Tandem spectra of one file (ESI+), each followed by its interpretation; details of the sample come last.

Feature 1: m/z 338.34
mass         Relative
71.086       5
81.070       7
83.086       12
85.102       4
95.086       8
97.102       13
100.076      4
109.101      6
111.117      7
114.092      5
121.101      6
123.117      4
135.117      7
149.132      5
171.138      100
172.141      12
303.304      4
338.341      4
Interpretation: Low-mass fragments fit 135.117 C10H15+, 121.101 C9H13+, 111.117 C8H15+, 109.101 C8H13+, 97.102 C7H13+, 95.086 C7H11+, 83.086 C6H11+, 81.070 C6H9+. No confident formula. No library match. tR 20.8 min.

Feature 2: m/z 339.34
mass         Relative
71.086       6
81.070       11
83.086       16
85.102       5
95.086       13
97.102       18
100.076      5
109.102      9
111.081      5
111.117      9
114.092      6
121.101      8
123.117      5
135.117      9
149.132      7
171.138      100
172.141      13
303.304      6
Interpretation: Low-mass fragments fit 135.117 C10H15+, 121.101 C9H13+, 114.092 C6H12NO+, 111.117 C8H15+, 109.102 C8H13+, 100.076 C5H10NO+, 97.102 C7H13+, 95.086 C7H11+, 85.102 C6H13+, 83.086 C6H11+, 81.070 C6H9+, 71.086 C5H11+. No confident formula. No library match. tR 20.8 min.

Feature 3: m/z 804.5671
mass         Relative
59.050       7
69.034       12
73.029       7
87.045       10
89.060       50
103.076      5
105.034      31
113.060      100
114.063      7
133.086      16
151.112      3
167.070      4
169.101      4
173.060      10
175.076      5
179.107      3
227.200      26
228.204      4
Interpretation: Low-mass fragments fit 113.060 C6H9O2+, 89.060 C4H9O2+, 87.045 C4H7O2+, 73.029 C3H5O2+, 69.034 C4H5O+, 59.050 C3H7O+. No confident formula. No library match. tR 20.8 min.

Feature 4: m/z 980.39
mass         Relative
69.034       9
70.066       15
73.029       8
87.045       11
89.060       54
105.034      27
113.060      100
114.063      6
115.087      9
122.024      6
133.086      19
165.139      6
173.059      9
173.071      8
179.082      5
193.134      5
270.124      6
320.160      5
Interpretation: Low-mass fragments fit 165.139 C10H17N2+, 115.087 C5H11N2O+, 113.060 C6H9O2+, 89.060 C4H9O2+, 87.045 C4H7O2+, 73.029 C3H5O2+, 70.066 C4H8N+, 69.034 C4H5O+. No confident formula. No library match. tR 20.8 min.

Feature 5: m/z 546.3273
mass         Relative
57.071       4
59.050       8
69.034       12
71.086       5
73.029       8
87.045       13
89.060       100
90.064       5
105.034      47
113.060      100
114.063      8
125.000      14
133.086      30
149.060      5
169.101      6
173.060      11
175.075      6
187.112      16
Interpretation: Low-mass fragments fit 113.060 C6H9O2+, 89.060 C4H9O2+, 87.045 C4H7O2+, 73.029 C3H5O2+, 69.034 C4H5O+, 59.050 C3H7O+. No confident formula. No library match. tR 20.8 min.

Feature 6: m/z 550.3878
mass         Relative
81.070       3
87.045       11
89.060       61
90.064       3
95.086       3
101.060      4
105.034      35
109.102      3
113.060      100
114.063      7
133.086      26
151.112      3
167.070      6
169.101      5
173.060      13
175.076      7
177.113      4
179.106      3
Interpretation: Low-mass fragments fit 113.060 C6H9O2+, 89.060 C4H9O2+, 87.045 C4H7O2+. No confident formula. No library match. tR 20.9 min.

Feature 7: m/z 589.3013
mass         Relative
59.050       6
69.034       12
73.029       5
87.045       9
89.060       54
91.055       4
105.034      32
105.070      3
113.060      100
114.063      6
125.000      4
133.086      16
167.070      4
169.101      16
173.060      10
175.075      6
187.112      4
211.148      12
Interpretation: Low-mass fragments fit 113.060 C6H9O2+, 89.060 C4H9O2+, 87.045 C4H7O2+, 73.029 C3H5O2+, 69.034 C4H5O+, 59.050 C3H7O+. No confident formula. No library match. tR 20.9 min.

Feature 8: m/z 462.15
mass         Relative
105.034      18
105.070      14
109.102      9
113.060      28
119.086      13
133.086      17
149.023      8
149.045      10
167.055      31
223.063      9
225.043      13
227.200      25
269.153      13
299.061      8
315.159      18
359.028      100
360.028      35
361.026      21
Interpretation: Reads as siloxane background ion. (p = 0.95). tR 20.9 min.

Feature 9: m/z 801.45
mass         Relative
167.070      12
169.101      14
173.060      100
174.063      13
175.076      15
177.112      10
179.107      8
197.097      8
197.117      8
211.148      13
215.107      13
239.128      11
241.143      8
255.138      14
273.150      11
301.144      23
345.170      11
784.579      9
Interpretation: Low-mass fragments fit 169.101 C13H13+. No confident formula. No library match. tR 20.9 min.

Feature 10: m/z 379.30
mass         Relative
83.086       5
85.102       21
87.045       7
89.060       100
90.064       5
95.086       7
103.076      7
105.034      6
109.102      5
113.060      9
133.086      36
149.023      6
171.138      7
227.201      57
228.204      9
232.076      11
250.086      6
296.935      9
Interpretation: Low-mass fragments fit 113.060 C6H9O2+, 109.102 C8H13+, 103.076 C5H11O2+, 95.086 C7H11+, 89.060 C4H9O2+, 87.045 C4H7O2+, 85.102 C6H13+. No confident formula. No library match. tR 21.0 min.

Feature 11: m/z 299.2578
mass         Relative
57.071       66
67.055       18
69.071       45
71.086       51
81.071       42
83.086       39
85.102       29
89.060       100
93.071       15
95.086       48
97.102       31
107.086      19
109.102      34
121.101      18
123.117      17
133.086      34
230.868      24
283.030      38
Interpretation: Low-mass fragments fit 123.117 C9H15+, 109.102 C8H13+, 97.102 C7H13+, 95.086 C7H11+, 93.071 C7H9+, 89.060 C4H9O2+, 85.102 C6H13+, 83.086 C6H11+, 81.071 C6H9+, 71.086 C5H11+, 69.071 C5H9+, 67.055 C5H7+, 57.071 C4H9+. No confident formula. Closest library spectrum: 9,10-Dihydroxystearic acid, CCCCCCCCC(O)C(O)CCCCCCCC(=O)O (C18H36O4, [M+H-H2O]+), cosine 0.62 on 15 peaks; too weak to name it. tR 21.0 min.

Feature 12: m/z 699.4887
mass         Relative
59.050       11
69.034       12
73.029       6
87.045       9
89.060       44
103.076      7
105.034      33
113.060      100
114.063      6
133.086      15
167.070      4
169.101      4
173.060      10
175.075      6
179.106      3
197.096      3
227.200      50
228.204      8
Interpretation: Low-mass fragments fit 113.060 C6H9O2+, 103.076 C5H11O2+, 89.060 C4H9O2+, 87.045 C4H7O2+, 73.029 C3H5O2+, 69.034 C4H5O+, 59.050 C3H7O+. No confident formula. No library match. tR 21.0 min.

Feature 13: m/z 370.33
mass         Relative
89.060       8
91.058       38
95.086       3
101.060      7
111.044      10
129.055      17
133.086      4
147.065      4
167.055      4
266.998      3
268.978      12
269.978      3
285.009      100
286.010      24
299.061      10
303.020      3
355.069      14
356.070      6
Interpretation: Low-mass fragments fit 111.044 C6H7O2+, 101.060 C5H9O2+, 89.060 C4H9O2+. No confident formula. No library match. tR 21.0 min.

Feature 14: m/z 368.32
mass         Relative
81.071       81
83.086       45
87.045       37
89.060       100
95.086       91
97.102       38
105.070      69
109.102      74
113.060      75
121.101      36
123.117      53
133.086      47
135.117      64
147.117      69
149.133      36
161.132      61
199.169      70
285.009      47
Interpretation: Low-mass fragments fit 149.133 C11H17+, 147.117 C11H15+, 135.117 C10H15+, 123.117 C9H15+, 121.101 C9H13+, 113.060 C6H9O2+, 109.102 C8H13+, 105.070 C8H9+, 97.102 C7H13+, 95.086 C7H11+, 89.060 C4H9O2+, 87.045 C4H7O2+, 83.086 C6H11+, 81.071 C6H9+. No confident formula. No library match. tR 21.0 min.

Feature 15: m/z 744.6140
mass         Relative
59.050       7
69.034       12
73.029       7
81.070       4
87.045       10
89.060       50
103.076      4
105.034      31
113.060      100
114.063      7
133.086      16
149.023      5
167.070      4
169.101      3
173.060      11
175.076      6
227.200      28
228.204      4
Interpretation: Low-mass fragments fit 113.060 C6H9O2+, 89.060 C4H9O2+, 87.045 C4H7O2+, 73.029 C3H5O2+, 69.034 C4H5O+, 59.050 C3H7O+. No confident formula. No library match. tR 21.0 min.

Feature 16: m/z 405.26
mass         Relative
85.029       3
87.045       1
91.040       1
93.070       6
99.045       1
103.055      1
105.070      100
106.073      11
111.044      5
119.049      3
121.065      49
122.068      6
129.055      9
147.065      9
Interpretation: Low-mass fragments fit 105.070 C8H9+, 93.070 C7H9+. No confident formula. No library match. tR 21.0 min.

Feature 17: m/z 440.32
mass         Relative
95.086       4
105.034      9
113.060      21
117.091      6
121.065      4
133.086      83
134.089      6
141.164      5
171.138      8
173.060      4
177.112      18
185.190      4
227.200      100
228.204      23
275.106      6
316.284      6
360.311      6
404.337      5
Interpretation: Low-mass fragments fit 117.091 C6H13O2+, 113.060 C6H9O2+. No confident formula. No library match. tR 21.0 min.

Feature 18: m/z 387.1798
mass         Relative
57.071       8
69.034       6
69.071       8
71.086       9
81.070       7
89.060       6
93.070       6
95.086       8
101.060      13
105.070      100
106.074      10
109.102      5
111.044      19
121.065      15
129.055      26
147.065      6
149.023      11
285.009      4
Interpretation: Low-mass fragments fit 111.044 C6H7O2+, 105.070 C8H9+, 101.060 C5H9O2+, 95.086 C7H11+, 93.070 C7H9+, 89.060 C4H9O2+, 81.070 C6H9+, 71.086 C5H11+, 69.071 C5H9+, 69.034 C4H5O+, 57.071 C4H9+. No confident formula. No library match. tR 21.0 min.

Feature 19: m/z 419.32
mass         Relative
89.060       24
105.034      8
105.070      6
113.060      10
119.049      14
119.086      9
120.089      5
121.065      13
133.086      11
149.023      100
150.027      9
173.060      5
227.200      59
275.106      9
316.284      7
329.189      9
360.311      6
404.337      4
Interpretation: Low-mass fragments fit 121.065 C8H9O+, 119.086 C9H11+, 113.060 C6H9O2+, 105.070 C8H9+, 89.060 C4H9O2+. No confident formula. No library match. tR 21.0 min.

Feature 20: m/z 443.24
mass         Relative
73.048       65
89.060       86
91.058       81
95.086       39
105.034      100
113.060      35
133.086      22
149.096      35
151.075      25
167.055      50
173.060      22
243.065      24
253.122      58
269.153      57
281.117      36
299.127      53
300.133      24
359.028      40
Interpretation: Low-mass fragments fit 113.060 C6H9O2+, 95.086 C7H11+, 89.060 C4H9O2+. No confident formula. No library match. tR 21.0 min.

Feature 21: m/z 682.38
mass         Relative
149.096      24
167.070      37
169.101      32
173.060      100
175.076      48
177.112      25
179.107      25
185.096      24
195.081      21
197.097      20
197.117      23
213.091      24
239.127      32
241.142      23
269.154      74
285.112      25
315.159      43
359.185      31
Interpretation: Low-mass fragments fit 169.101 C13H13+. No confident formula. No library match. tR 21.1 min.

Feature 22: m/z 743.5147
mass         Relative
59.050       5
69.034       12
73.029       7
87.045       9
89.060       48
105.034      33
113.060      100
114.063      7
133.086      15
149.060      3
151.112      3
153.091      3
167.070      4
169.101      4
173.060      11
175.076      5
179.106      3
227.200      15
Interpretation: Low-mass fragments fit 113.060 C6H9O2+, 89.060 C4H9O2+, 87.045 C4H7O2+, 73.029 C3H5O2+, 69.034 C4H5O+. No confident formula. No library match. tR 21.1 min.

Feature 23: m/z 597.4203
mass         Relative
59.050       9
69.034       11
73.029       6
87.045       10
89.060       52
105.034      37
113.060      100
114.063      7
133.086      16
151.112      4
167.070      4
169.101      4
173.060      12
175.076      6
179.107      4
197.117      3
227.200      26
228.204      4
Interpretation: Low-mass fragments fit 113.060 C6H9O2+, 89.060 C4H9O2+, 87.045 C4H7O2+, 73.029 C3H5O2+, 69.034 C4H5O+, 59.050 C3H7O+. No confident formula. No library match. tR 21.1 min.

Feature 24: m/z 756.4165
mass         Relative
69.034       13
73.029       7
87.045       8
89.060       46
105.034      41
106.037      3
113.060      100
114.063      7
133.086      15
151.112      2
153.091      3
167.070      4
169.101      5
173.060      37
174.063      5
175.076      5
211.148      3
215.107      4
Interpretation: Low-mass fragments fit 113.060 C6H9O2+, 89.060 C4H9O2+, 87.045 C4H7O2+, 73.029 C3H5O2+, 69.034 C4H5O+. No confident formula. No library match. tR 21.1 min.

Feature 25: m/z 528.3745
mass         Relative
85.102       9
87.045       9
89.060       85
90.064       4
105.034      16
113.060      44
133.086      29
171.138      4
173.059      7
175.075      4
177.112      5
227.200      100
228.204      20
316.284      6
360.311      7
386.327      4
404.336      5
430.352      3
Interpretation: Low-mass fragments fit 113.060 C6H9O2+, 89.060 C4H9O2+, 87.045 C4H7O2+, 85.102 C6H13+. No confident formula. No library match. tR 21.1 min.

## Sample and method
Source: Theonella swinhoei
Acquired on: Q Exactive
Preparation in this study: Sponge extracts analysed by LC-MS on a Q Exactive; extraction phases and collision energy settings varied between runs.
Dataset: Theonella swinhoei (white chemotype)
MassIVE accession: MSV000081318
